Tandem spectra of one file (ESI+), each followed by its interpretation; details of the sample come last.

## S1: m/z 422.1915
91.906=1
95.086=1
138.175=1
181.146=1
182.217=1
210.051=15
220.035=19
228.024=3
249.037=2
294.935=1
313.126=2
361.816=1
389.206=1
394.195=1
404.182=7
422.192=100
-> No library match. Formula candidates: C16H34NNaO8P+ (score 0.82, explains 72%); C22H33NO3PS+ (score 0.10, explains 72%). The first would be C16H34NO8P as [M+Na]+. Under C16H34NNaO8P+: main product ions: 404.182 C16H32NNaO7P+, 228.024 C3H12NNaO7P+, 220.035 C5H12NNaO5P+, 210.051 C4H14NNaO5P+, 95.086 C7H11+. tR 8.4 min.

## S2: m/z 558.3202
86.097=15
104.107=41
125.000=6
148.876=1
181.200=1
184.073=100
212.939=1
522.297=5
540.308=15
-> A weak lead: LPC 20:5;O, C28H48NO8P, [M+H]+. tR 7.1 min.
Peak formulas, by exact mass: 86.097 C5H12N+; 104.107 C5H14NO+; 125.000 C2H6O4P+; 184.073 C5H15NO4P+; 522.297 C28H45NO6P+ loss of 2 H2O; 540.308 C28H47NO7P+ loss of H2O

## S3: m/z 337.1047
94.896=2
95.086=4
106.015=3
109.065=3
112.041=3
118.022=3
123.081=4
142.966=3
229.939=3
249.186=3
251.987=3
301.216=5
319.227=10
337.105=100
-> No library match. No formula scored well. Small ions: 123.081 C8H11O+, 109.065 C7H9O+, 95.086 C7H11+. tR 8.3 min.

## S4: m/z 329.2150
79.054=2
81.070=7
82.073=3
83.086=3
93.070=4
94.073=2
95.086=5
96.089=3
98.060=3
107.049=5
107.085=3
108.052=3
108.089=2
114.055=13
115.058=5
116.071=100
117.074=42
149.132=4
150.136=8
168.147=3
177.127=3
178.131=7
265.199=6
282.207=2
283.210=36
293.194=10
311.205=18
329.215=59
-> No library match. No formula scored well. Precursor loses H2O to 311.205, 2 H2O to 293.194, CH2O2 to 283.210. Small ions: 116.071 C5H10NO2+, 114.055 C5H8NO2+, 81.070 C6H9+. tR 7.2 min.

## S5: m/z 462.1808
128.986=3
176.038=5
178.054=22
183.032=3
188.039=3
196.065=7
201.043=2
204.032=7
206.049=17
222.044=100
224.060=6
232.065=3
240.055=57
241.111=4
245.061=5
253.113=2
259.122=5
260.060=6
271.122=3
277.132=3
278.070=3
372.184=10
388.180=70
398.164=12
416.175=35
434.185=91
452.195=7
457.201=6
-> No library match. No formula scored well. Precursor loses CO to 434.185, CH2O2 to 416.175, CH2O2 + H2O to 398.164, C2H2O3 to 388.180. tR 8.4 min.

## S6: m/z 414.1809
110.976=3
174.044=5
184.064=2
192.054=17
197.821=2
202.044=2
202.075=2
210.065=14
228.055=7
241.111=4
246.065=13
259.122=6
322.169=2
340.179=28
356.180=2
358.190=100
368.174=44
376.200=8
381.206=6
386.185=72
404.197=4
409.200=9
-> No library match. Formula candidates: C16H34NO7P2+ (score 0.67, explains 81%). The first would be C16H33NO7P2 as [M+H]+. Under C16H34NO7P2+: main product ions: 386.185 C15H34NO6P2+, 368.174 C15H32NO5P2+, 358.190 C14H34NO5P2+, 340.179 C14H32NO4P2+, 246.065 C6H18NO5P2+, 228.055 C6H16NO4P2+, 192.054 C3H16NO4P2+, 174.044 C3H14NO3P2+. Precursor loses CO to 386.185, CH2O2 to 368.174, C2H2O3 to 340.179. tR 7.7 min.

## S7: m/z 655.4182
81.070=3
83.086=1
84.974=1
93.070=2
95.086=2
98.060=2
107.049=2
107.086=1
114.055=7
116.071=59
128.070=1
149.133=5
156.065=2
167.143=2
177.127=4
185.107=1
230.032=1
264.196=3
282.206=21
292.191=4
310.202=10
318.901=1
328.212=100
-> Possibly a dimer of the ion at 328.212. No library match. Formula candidates: C34H59N2O10+ (score 0.19, explains 98%). Small ions: 116.071 C5H10NO2+, 114.055 C5H8NO2+. tR 7.2 min.

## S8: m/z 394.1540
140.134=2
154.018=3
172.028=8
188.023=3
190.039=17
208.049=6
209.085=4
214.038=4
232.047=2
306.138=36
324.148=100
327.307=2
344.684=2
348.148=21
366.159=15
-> Reads as metal adduct ion. tR 7.0 min.

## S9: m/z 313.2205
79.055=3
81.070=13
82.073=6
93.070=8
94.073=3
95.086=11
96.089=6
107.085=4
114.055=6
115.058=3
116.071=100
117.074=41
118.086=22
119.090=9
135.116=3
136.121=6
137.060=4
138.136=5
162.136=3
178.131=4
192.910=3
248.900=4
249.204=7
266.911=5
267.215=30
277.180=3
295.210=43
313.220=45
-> Best ion formula, uncertain: C17H30NO4+. The selected precursor is its M+1 isotope peak. tR 7.4 min.

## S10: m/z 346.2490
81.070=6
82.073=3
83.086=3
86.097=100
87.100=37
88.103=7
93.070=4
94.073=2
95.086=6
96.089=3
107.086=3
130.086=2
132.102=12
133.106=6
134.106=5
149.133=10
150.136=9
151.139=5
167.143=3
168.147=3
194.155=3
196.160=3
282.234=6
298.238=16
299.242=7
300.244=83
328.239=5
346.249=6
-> C20H32N3O2+; most likely C20H31N3O2 as [M+H]+. No structure assigned. tR 8.2 min.
Peak formulas, by exact mass: 81.070 C6H9+; 86.097 C5H12N+; 95.086 C7H11+; 132.102 C6H14NO2+; 149.133 C11H17+; 300.244 C19H30N3+ loss of CH2O2; 328.239 C20H30N3O+ loss of H2O; 346.249 precursor

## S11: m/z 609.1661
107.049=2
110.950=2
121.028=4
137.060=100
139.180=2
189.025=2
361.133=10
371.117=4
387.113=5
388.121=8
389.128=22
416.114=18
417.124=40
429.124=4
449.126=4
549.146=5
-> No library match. Formula candidates: C37H25N2O7+ (score 0.25, explains 91%). tR 8.4 min.

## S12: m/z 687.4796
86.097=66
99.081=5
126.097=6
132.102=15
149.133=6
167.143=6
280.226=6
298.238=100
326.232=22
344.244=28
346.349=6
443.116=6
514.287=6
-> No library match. No formula scored well. Small ions: 167.143 C11H19O+, 132.102 C6H14NO2+, 99.081 C6H11O+, 86.097 C5H12N+. tR 8.2 min.

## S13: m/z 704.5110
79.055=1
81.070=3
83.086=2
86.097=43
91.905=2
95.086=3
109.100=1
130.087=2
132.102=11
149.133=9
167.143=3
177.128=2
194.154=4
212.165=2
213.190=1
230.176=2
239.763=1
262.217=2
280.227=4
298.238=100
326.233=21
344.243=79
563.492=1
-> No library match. Formula candidates: C41H70NO8+ (score 0.87, explains 93%). The first would be C41H69NO8 as [M+H]+. Under C41H70NO8+: fragment formulas: 344.243 C18H34NO5+, 326.233 C18H32NO4+, 298.238 C17H32NO3+, 280.227 C17H30NO2+, 194.154 C12H20NO+, 149.133 C11H17+, 132.102 C6H14NO2+, 86.097 C5H12N+. tR 8.2 min.

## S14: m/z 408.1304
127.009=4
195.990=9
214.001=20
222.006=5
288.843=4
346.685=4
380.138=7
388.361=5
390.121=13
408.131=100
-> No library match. Formula candidates: C14H29NNaO7P2+ (score 0.09, explains 66%). tR 6.9 min.

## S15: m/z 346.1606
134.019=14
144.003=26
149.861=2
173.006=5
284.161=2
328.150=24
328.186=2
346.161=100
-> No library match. Formula candidates: C16H29NO3PS+ (score 0.48, explains 79%). Precursor loses H2O to 328.150. tR 6.9 min.

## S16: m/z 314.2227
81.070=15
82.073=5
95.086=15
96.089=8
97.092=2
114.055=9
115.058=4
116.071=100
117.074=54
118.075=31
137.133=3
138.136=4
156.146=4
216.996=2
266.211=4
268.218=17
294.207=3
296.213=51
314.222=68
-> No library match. No formula scored well. Precursor loses H2O to 296.213, CH2O2 to 268.218. Small ions: 114.055 C5H8NO2+, 95.086 C7H11+, 81.070 C6H9+. tR 7.6 min.

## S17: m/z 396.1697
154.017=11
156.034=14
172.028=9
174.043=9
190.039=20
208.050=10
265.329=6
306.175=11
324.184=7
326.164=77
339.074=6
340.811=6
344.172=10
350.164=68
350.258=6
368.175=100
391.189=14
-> Reads as metal adduct ion. tR 7.5 min.

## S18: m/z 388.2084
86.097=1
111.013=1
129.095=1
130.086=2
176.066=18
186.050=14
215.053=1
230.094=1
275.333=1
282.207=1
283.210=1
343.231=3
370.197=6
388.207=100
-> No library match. No formula scored well. Precursor loses H2O to 370.197. Small ions: 130.086 C6H12NO2+, 86.097 C5H12N+. tR 8.2 min.

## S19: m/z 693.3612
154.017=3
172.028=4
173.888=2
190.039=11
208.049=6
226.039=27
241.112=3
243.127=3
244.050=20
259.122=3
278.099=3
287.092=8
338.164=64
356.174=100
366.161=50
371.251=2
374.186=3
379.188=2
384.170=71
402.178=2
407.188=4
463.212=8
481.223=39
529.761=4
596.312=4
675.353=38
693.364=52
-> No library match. Formula candidates: C39H48F3N4O4+ (score 0.61, explains 98%); C38H54NaO10+ (score 0.39, explains 92%). The first would be C39H47F3N4O4 as [M+H]+. tR 7.2 min.

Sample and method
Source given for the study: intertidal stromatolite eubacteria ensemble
MS platform: Q Exactive
Preparation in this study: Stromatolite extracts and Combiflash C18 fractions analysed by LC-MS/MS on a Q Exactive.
Flag: 7
Material: stromatolite
Setting: intertidal pool
Title: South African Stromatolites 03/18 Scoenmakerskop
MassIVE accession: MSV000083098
